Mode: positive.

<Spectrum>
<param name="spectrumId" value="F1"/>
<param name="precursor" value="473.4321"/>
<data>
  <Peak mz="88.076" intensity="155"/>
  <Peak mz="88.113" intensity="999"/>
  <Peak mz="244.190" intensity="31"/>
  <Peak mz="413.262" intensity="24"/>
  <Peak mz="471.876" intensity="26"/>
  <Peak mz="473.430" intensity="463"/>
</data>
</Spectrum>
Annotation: Formula candidates: C27H57N2O4+, score 0.75. If C27H57N2O4+: assigned ions: 88.113 C5H14N+, 88.076 C4H10NO+. Observed at 184 s.

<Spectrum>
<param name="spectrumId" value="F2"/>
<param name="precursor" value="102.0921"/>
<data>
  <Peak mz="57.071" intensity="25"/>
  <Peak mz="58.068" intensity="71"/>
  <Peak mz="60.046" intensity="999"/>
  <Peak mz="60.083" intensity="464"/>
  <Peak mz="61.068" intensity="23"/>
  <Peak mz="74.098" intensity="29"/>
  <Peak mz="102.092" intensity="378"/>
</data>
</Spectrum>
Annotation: Best ion formula, uncertain: C5H12NO+. Observed at 185 s.

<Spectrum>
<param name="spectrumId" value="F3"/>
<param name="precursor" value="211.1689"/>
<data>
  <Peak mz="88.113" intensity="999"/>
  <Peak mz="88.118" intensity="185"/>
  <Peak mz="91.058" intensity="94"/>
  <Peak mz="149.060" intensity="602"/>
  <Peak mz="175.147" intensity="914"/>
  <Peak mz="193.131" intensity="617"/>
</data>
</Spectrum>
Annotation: Best ion formula, uncertain: C13H23O2+. Another ion of the same compound would help confirm this. Observed at 185 s.

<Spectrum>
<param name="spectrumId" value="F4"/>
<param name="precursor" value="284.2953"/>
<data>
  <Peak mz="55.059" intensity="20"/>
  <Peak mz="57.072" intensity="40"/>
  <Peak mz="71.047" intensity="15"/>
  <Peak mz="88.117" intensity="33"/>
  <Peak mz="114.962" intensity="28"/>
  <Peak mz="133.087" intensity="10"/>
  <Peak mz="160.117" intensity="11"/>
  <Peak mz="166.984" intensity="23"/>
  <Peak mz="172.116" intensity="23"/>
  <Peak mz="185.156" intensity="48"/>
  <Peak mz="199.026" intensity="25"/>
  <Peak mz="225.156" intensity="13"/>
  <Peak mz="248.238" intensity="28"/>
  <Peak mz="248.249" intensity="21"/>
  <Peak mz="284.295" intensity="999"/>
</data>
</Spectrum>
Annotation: Best ion formula, uncertain: C18H38NO+. A better scan would help confirm this. Observed at 185 s.

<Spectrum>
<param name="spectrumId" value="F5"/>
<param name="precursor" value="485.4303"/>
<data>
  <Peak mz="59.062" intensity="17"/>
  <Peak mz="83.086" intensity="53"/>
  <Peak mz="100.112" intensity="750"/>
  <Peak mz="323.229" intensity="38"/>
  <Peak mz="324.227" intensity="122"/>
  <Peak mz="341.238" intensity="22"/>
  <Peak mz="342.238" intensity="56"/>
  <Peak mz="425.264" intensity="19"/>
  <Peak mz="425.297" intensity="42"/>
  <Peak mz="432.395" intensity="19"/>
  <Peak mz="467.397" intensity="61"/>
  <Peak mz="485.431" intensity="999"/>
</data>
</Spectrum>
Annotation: Small ions: 100.112 C6H14N+, 83.086 C6H11+. Formula candidates: C28H57N2O4+, score 0.35. Observed at 186 s.

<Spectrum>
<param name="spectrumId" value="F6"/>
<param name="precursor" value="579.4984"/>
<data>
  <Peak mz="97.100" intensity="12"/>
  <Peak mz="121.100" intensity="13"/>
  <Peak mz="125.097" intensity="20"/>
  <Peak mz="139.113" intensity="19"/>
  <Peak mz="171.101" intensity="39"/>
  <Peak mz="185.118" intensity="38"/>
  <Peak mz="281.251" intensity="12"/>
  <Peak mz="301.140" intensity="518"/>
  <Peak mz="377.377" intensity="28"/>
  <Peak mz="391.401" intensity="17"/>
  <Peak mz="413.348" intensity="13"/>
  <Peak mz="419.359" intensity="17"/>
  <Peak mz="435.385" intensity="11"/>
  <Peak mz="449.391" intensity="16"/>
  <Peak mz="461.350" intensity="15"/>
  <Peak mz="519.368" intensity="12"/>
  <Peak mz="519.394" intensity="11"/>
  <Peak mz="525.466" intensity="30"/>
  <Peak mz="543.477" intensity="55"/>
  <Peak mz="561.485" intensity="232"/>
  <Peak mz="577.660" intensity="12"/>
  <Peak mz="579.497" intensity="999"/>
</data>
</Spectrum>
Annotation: Mass differences fit H2O to 561.485, 2 H2O to 543.477. Observed at 187 s.

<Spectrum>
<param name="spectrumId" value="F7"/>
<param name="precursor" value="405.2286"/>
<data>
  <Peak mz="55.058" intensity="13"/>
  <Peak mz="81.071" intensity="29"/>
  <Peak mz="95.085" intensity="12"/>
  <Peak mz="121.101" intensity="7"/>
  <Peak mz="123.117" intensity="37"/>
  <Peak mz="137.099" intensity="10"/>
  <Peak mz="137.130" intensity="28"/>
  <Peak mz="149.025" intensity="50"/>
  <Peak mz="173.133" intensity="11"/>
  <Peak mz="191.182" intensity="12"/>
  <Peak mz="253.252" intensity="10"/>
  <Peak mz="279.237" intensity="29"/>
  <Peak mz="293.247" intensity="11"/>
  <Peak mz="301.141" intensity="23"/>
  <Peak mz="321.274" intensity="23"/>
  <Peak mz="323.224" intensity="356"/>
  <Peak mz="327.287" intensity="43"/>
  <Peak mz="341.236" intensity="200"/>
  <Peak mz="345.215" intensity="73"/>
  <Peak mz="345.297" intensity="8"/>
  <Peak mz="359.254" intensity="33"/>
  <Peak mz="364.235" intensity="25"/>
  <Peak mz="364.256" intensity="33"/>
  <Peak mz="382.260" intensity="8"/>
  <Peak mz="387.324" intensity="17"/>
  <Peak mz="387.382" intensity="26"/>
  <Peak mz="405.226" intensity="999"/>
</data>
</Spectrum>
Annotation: Small ions: 123.117 C9H15+, 81.071 C6H9+. Observed at 191 s.

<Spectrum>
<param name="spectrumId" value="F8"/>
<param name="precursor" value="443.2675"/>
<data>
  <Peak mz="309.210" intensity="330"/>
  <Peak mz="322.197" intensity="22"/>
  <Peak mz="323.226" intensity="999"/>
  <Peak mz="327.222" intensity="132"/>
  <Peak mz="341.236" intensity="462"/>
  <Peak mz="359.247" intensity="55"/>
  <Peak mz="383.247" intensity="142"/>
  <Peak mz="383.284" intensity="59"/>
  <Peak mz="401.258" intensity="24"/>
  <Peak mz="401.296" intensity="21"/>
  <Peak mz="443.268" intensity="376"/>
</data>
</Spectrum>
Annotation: Mass differences fit C2H4O2 to 383.247. Formula candidates: C20H45O6P2+, score 0.13. Observed at 191 s.

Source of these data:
Organism or sample type: Homo sapiens
Preparation in this study: Serum lipid extraction.
Run details: material: serum; method: LC-QTOF positive mode; clinical group: secondary progressive multiple sclerosis
Data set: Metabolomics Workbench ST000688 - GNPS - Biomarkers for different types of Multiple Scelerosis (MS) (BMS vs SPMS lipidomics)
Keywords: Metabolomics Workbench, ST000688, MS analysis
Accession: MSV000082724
